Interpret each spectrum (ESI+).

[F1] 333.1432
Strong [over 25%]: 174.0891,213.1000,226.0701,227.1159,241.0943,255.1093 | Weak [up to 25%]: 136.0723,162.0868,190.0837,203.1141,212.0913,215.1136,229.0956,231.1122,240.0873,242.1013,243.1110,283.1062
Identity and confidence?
Ion formula probably C17H21N2O5+. This ion alone may not settle the call. Retention 3.9 min.
Peak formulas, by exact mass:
- 174.0891: C11H12NO+
- 190.0837: C11H12NO2+
- 212.0913: C10H14NO4+
- 213.1000: C13H13N2O+
- 226.0701: C10H12NO5+
- 227.1159: C14H15N2O+
- 229.0956: C13H13N2O2+
- 231.1122: C13H15N2O2+
- 241.0943: C14H13N2O2+ (C3H8O3 lost)
- 242.1013: C11H16NO5+ (C6H5N lost)
- 243.1110: C14H15N2O2+ (C3H6O3 lost)
- 255.1093: C15H15N2O2+ (C2H6O3 lost)
- 283.1062: C16H15N2O3+ (CH6O2 lost)

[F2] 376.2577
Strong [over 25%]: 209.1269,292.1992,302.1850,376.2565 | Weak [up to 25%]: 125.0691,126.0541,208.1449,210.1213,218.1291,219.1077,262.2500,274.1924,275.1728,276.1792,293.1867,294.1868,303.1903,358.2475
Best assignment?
Tentatively CC(C)(C)C(=O)Nc1cc(NC(=O)C(C)(C)C)cc(NC(=O)C(C)(C)C)c1 (C21H33N3O3, [M+H]+). Retention 5.5 min.
Peak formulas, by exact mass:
- 125.0691: C6H9N2O+
- 126.0541: C6H8NO2+
- 209.1269: C11H17N2O2+
- 210.1213: C10H16N3O2+
- 274.1924: C16H24N3O+
- 275.1728: C16H23N2O2+
- 292.1992: C16H26N3O2+ (C5H8O lost)
- 294.1868: C20H24NO+ (CH10N2O2 lost)
- 302.1850: C17H24N3O2+ (C4H10O lost)
- 358.2475: C21H32N3O2+ (H2O lost)
- 376.2565: C21H34N3O3+ precursor
Candidates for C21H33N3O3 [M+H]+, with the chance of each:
- CC(C)(C)C(=O)Nc1cc(NC(=O)C(C)(C)C)cc(NC(=O)C(C)(C)C)c1 (0.69)
- other (0.31)

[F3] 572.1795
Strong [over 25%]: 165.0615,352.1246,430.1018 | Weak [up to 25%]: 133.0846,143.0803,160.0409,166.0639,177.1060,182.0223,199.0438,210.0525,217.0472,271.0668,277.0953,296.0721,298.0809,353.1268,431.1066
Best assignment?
Tentatively CCN1CCN(C(=O)NC(C(=O)NC(C(=O)OC)C2NC(C(=O)O)C(C)(C)S2)c2ccccc2)C(=O)C1=O or a related isomer (C24H31N5O8S, [M+Na]+). Retention 4.2 min.
Peak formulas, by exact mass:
- 133.0846: C6H13O3+
- 143.0803: C6H11N2O2+
- 177.1060: C7H17N2OS+
Candidates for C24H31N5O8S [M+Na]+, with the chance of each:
- CCN1CCN(C(=O)NC(C(=O)NC(C(=O)OC)C2NC(C(=O)O)C(C)(C)S2)c2ccccc2)C(=O)C1=O (0.55)
- other (0.45)

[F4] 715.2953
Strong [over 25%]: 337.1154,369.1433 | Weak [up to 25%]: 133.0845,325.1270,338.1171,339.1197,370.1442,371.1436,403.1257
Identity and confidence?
Ion C36H44N4NaO10+, likely [2M+Na]+ of C18H22N2O5; structure open. This ion alone may not settle the call. Retention 4.5 min.

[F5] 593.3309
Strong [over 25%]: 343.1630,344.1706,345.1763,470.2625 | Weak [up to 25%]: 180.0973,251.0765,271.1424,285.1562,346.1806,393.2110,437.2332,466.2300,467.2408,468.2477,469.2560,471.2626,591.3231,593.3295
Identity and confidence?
Ion C33H45N4O6+, likely [M+H]+ of C33H44N4O6; structure open. Retention 4.2 min.
Peak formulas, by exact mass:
- 469.2560: C28H37O6+
Candidates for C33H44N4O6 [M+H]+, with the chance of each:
- CCC1=C(C)C(=O)NC1CC1=NC(=Cc2[nH]c(CC3NC(=O)C(CC)C3C)c(C)c2CCC(=O)O)C(CCC(=O)O)=C1C (in silico) (0.12)
- CCC=C(C)C(Cc1[nH]c(C=C2N=C(CC3NC(=O)C(C)=C3CC)C(C)=C2CCC(=O)O)c(CCC(=O)O)c1C)NC=O (0.04)
- other (0.84)

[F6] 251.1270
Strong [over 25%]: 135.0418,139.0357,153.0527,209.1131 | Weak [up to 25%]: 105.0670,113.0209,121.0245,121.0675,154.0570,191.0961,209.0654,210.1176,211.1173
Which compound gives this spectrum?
Ion formula probably C14H19O4+. This ion alone may not settle the call. Much of the strong signal is not assigned to this ion. Retention 5.4 min.

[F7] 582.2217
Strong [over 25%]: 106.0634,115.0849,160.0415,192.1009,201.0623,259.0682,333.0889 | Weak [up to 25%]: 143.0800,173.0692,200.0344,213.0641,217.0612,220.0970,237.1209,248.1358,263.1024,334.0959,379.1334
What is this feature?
Ion C25H36N5O9S+, likely [M+H]+ of C25H35N5O9S; structure open. Retention 3.7 min.
Peak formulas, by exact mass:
- 106.0634: C7H8N+
- 115.0849: C5H11N2O+
- 143.0800: C6H11N2O2+
- 160.0415: C6H10NO2S+
- 173.0692: C10H9N2O+
- 192.1009: C11H14NO2+
- 237.1209: C12H17N2O3+
Candidates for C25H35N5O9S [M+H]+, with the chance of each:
- CCOC(=O)C(NC(=O)C(NC(=O)NCCN(CC)C(=O)C(=O)O)c1ccccc1)C1NC(C(=O)O)C(C)(C)S1 (in silico) (0.15)
- other (0.85)

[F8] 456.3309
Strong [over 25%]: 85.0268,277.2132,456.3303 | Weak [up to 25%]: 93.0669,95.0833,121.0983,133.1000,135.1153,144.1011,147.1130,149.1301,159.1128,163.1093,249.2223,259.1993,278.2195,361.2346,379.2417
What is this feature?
Ion formula probably C25H46NO6+. This scan alone may not settle the call. Retention 5.4 min.
Peak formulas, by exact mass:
- 85.0268: C4H5O2+
- 95.0833: C7H11+
- 133.1000: C10H13+
- 135.1153: C10H15+
- 144.1011: C7H14NO2+
- 149.1301: C11H17+
- 163.1093: C11H15O+
- 249.2223: C17H29O+
- 277.2132: C18H29O2+
- 361.2346: C22H33O4+ (C3H13NO2 lost)
- 379.2417: C22H35O5+ (C3H11NO lost)
- 456.3303: C25H46NO6+ precursor

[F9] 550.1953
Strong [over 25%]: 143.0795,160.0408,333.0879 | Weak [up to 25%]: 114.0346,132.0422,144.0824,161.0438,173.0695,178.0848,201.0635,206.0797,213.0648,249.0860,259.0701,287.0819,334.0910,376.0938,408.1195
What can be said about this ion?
Tentatively CCN1CCN(C(=O)NC(C(=O)NC(C(=O)OC)C2NC(C(=O)O)C(C)(C)S2)c2ccccc2)C(=O)C1=O or a related isomer (C24H31N5O8S, [M+H]+). Retention 4.2 min.
Peak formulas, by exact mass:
- 160.0408: C6H10NO2S+
- 173.0695: C10H9N2O+
- 178.0848: C10H12NO2+
- 206.0797: C11H12NO3+
Candidates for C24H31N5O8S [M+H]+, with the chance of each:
- CCN1CCN(C(=O)NC(C(=O)NC(C(=O)OC)C2NC(C(=O)O)C(C)(C)S2)c2ccccc2)C(=O)C1=O (0.64)
- other (0.36)

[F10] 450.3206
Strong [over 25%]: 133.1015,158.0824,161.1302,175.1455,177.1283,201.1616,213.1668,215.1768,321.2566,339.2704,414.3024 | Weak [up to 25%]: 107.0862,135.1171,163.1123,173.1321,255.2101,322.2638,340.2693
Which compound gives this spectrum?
[M+H]+ of C26H43NO5, probably Glycoursodeoxycholic acid, CC(CCC(=O)NCC(=O)O)C1CCC2C3C(O)CC4CC(O)CCC4(C)C3CCC12C. Likely class: Steroids and steroid derivatives. Retention 5.3 min.
Peak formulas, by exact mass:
- 107.0862: C8H11+
- 133.1015: C10H13+
- 135.1171: C10H15+
- 161.1302: C12H17+
- 163.1123: C11H15O+
- 173.1321: C13H17+
- 175.1455: C13H19+
- 177.1283: C12H17O+
- 201.1616: C15H21+
- 215.1768: C16H23+
- 255.2101: C19H27+
- 321.2566: C24H33+
- 414.3024: C26H40NO3+ (2 H2O lost)
Candidates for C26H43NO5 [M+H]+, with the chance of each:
- Glycoursodeoxycholic acid, CC(CCC(=O)NCC(=O)O)C1CCC2C3C(O)CC4CC(O)CCC4(C)C3CCC12C (0.82)
- glycodeoxycholic acid, CC(CCC(=O)NCC(=O)O)C1CCC2C3CCC4CC(O)CCC4(C)C3CC(O)C12C (0.03)
- other (0.15)

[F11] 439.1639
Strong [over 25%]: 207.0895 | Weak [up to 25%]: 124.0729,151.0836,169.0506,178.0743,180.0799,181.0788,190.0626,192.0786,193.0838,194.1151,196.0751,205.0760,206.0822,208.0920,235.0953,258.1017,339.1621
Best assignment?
Tentatively CC(O)CCc1nc(Cl)c(CO)n1Cc1ccc(-c2ccccc2-c2nn[nH]n2)cc1 or a related isomer (C22H23ClN6O2, [M+H]+). Retention 4.0 min.
Peak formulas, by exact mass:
- 180.0799: C13H10N+
Candidates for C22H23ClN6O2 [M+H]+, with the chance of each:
- CC(O)CCc1nc(Cl)c(CO)n1Cc1ccc(-c2ccccc2-c2nn[nH]n2)cc1 (0.41)
- CCCC(O)c1nc(Cl)c(CO)n1Cc1ccc(-c2ccccc2-c2nn[nH]n2)cc1 (0.06)
- other (0.53)

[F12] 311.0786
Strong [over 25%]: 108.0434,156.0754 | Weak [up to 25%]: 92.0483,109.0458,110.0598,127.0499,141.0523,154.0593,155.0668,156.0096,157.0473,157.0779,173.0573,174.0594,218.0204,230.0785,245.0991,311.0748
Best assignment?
[M+H]+ of C12H14N4O4S, probably Sulfadimethoxine, COc1cc(NS(=O)(=O)c2ccc(N)cc2)nc(OC)n1. Likely class: Benzene and substituted derivatives. Retention 3.8 min.
Peak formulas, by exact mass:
- 92.0483: C6H6N+ (piece *c1ccc(N)cc1)
- 108.0434: C6H6NO+
- 154.0593: C6H8N3O2+ (piece *Nc1cc(OC)nc(OC)n1)
- 156.0096: C6H6NO2S+ (piece *S(=O)(=O)c1ccc(N)cc1)
- 156.0754: C6H10N3O2+ (piece *Nc1cc(OC)nc(OC)n1)
- 245.0991: C12H13N4O2+ (H2O2S lost)
Candidates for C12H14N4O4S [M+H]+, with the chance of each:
- Sulfadimethoxine, COc1cc(NS(=O)(=O)c2ccc(N)cc2)nc(OC)n1 (0.78)
- sulphamoprine, COc1cc(OC)nc(NS(=O)(=O)c2ccc(N)cc2)n1 (0.09)
- Sulfadoxine, COc1ncnc(NS(=O)(=O)c2ccc(N)cc2)c1OC (0.05)
- other (0.08)

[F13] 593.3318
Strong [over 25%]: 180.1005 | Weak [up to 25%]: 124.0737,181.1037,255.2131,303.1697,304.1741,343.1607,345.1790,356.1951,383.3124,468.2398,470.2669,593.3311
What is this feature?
Tentatively Urobilinogen, CCC1=C(C)C(Cc2[nH]c(Cc3[nH]c(CC4NC(=O)C(C)=C4CC)c(C)c3CCC(=O)O)c(CCC(=O)O)c2C)NC1=O (C33H44N4O6, [M+H]+). Retention 5.3 min.
Peak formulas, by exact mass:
- 180.1005: C10H14NO2+
- 593.3311: C33H45N4O6+ precursor
Candidates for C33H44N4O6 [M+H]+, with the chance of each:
- Urobilinogen, CCC1=C(C)C(Cc2[nH]c(Cc3[nH]c(CC4NC(=O)C(C)=C4CC)c(C)c3CCC(=O)O)c(CCC(=O)O)c2C)NC1=O (0.64)
- CCC1=C(C)C(Cc2[nH]c(Cc3[nH]c(CC4NC(=O)C(CC)=C4C)c(C)c3CCC(=O)O)c(CCC(=O)O)c2C)NC1=O (0.06)
- other (0.30)

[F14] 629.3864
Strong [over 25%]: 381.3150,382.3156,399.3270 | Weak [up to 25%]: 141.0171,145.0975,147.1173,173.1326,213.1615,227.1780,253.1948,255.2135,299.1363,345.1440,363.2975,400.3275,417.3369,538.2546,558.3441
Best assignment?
Ion C33H57O11+, likely [M+H]+ of C33H56O11; structure open. Much of the strong signal is not assigned to this ion. Retention 5.0 min.

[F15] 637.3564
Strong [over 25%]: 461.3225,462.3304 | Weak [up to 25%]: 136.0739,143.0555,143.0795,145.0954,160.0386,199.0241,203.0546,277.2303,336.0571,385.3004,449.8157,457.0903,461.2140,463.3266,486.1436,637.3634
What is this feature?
Ion formula probably C32H54NaO11+. This scan alone may not settle the call. Retention 4.8 min.

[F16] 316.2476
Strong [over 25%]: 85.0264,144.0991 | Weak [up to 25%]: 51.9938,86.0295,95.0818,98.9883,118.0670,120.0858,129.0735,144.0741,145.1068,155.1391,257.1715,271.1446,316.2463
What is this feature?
Ion formula probably C17H34NO4+. This scan alone may not settle the call. Retention 4.9 min.
Peak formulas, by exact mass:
- 85.0264: C4H5O2+
- 144.0991: C7H14NO2+
- 257.1715: C14H25O4+ (C3H9N lost)
- 316.2463: C17H34NO4+ precursor

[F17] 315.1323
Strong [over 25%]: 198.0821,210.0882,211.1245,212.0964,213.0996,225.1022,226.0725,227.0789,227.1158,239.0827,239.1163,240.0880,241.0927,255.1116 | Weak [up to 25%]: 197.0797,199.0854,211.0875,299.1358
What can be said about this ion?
Ion C17H19N2O4+, likely [M+H]+ of C17H18N2O4; structure open. Retention 4.3 min.
Peak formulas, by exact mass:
- 197.0797: C10H13O4+
- 199.0854: C12H11N2O+
- 210.0882: C14H12NO+
- 211.0875: C13H11N2O+
- 213.0996: C13H13N2O+
- 225.1022: C14H13N2O+ (C3H6O3 lost)
- 227.0789: C13H11N2O2+ (C4H8O2 lost)
- 227.1158: C14H15N2O+ (C3H4O3 lost)
- 239.0827: C14H11N2O2+ (C3H8O2 lost)
- 239.1163: C15H15N2O+ (C2H4O3 lost)
- 255.1116: C15H15N2O2+ (C2H4O2 lost)

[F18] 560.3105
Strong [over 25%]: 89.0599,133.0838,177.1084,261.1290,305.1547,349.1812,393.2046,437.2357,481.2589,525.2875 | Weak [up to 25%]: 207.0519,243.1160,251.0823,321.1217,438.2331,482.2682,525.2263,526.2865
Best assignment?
Ion formula probably C27H46NO11+. This ion alone may not settle the call. Retention 4.2 min.
Peak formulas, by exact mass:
- 89.0599: C4H9O2+
- 133.0838: C6H13O3+
- 243.1160: C19H15+
- 251.0823: C20H11+
- 261.1290: C12H21O6+
- 349.1812: C16H29O8+
- 437.2357: C20H37O10+
- 438.2331: C19H36NO10+
- 481.2589: C22H41O11+ (C5H5N lost)
- 482.2682: C25H40NO8+ (C2H6O3 lost)

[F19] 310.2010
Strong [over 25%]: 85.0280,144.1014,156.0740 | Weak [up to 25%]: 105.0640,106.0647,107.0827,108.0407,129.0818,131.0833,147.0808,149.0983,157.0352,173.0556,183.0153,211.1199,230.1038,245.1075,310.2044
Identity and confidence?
Ion formula probably C17H28NO4+. Retention 3.9 min.
Peak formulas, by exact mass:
- 85.0280: C4H5O2+
- 106.0647: C7H8N+
- 131.0833: C10H11+
- 144.1014: C7H14NO2+
- 147.0808: C10H11O+

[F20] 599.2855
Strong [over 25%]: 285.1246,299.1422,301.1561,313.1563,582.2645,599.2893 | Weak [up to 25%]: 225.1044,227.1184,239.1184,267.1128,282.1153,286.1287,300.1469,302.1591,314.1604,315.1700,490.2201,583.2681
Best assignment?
Tentatively C=CC1=C(C)C(=Cc2[nH]c(Cc3[nH]c(C=C4NC(=O)C(C)=C4C=C)c(C)c3CCC(=O)O)c(CCC(=O)OC)c2C)NC1=O or a related isomer (C34H38N4O6, [M+H]+). Likely class: Tetrapyrroles and derivatives. Retention 5.1 min.
Peak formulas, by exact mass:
- 225.1044: C7H17N2O6+
- 227.1184: C14H15N2O+
- 239.1184: C15H15N2O+
- 299.1422: C22H19O+
- 490.2201: C29H32NO6+
- 599.2893: C34H39N4O6+ precursor
Candidates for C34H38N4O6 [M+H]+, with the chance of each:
- C=CC1=C(C)C(=Cc2[nH]c(Cc3[nH]c(C=C4NC(=O)C(C)=C4C=C)c(C)c3CCC(=O)O)c(CCC(=O)OC)c2C)NC1=O (0.10)
- C=CC1=C(C)C(=O)NC1=Cc1[nH]c(Cc2[nH]c(C=C3NC(=O)C(C)=C3C=C)c(C)c2CCC(=O)OC)c(CCC(=O)O)c1C (0.04)
- other (0.86)

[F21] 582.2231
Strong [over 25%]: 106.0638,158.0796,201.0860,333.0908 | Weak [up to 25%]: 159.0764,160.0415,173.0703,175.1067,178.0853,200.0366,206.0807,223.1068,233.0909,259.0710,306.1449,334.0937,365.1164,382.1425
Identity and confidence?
Ion formula probably C25H36N5O9S+. Retention 4.3 min.
Peak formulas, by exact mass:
- 106.0638: C7H8N+
- 158.0796: C7H12NO3+
- 159.0764: C6H11N2O3+
- 160.0415: C6H10NO2S+
- 173.0703: C10H9N2O+
- 175.1067: C7H15N2O3+
- 178.0853: C10H12NO2+
- 201.0860: C8H13N2O4+
- 206.0807: C11H12NO3+
- 223.1068: C11H15N2O3+
- 233.0909: C12H13N2O3+

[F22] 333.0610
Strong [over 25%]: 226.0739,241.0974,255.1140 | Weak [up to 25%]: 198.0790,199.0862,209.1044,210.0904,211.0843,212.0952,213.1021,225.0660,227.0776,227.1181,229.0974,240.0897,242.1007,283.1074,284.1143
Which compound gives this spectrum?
Ion formula C12H14N4NaO4S+; adduct and structure open. This ion alone may not settle the call. Much of the strong signal is not assigned to this ion. Retention 3.8 min.

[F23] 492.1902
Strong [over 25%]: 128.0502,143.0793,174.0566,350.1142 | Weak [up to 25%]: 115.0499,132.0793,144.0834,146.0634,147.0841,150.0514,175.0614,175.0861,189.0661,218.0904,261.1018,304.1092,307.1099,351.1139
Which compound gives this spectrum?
[M+H]+ of C22H29N5O6S, probably CCN1CCN(C(=O)NC(C(=O)NCC2NC(C(=O)O)C(C)(C)S2)c2ccccc2)C(=O)C1=O. Retention 3.7 min.
Peak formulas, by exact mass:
- 115.0499: C4H7N2O2+
- 132.0793: C9H10N+
- 146.0634: C6H12NOS+
- 147.0841: C7H15OS+
- 174.0566: C7H12NO2S+ (piece *CC1NC(C(=O)O)C(C)(C)S1)
- 175.0861: C10H11N2O+
- 218.0904: C11H12N3O2+
Candidates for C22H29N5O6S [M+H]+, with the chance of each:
- CCN1CCN(C(=O)NC(C(=O)NCC2NC(C(=O)O)C(C)(C)S2)c2ccccc2)C(=O)C1=O (0.74)
- other (0.26)

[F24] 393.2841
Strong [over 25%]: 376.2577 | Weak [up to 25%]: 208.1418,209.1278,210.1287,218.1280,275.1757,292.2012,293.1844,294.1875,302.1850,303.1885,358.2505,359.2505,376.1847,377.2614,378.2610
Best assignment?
Tentatively CC(C)(C)C(=O)Nc1cc(NC(=O)C(C)(C)C)cc(NC(=O)C(C)(C)C)c1 (C21H33N3O3, [M+NH4]+). Likely class: Benzene and substituted derivatives. Retention 5.5 min.
Peak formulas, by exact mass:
- 209.1278: C11H17N2O2+
- 292.2012: C16H26N3O2+
- 293.1844: C16H25N2O3+
- 376.2577: C21H34N3O3+ (NH3 lost)
Candidates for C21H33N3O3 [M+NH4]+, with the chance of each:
- CC(C)(C)C(=O)Nc1cc(NC(=O)C(C)(C)C)cc(NC(=O)C(C)(C)C)c1 (0.67)
- N-[3,5-bis(2-methylbutanoylamino)phenyl]-2-methylbutanamide, CCC(C)C(=O)Nc1cc(NC(=O)C(C)CC)cc(NC(=O)C(C)CC)c1 (0.05)
- other (0.28)

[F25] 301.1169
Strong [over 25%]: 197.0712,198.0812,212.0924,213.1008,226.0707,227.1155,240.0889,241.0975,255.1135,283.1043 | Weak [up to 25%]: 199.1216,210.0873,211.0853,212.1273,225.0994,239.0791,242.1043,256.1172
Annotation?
Ion formula probably C16H17N2O4+. Retention 3.9 min.
Peak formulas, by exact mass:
- 197.0712: C12H9N2O+
- 199.1216: C13H15N2+
- 211.0853: C13H11N2O+ (C3H6O3 lost)
- 213.1008: C13H13N2O+ (C3H4O3 lost)
- 225.0994: C14H13N2O+ (C2H4O3 lost)
- 227.1155: C14H15N2O+ (C2H2O3 lost)
- 239.0791: C14H11N2O2+ (C2H6O2 lost)
- 241.0975: C14H13N2O2+ (C2H4O2 lost)
- 255.1135: C15H15N2O2+ (CH2O2 lost)
- 283.1043: C16H15N2O3+ (H2O lost)

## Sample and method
Source: Homo sapiens
Mass spectrometer: maXis
Sample metadata: material: plasma
Dataset: S aureus infection biomarkers
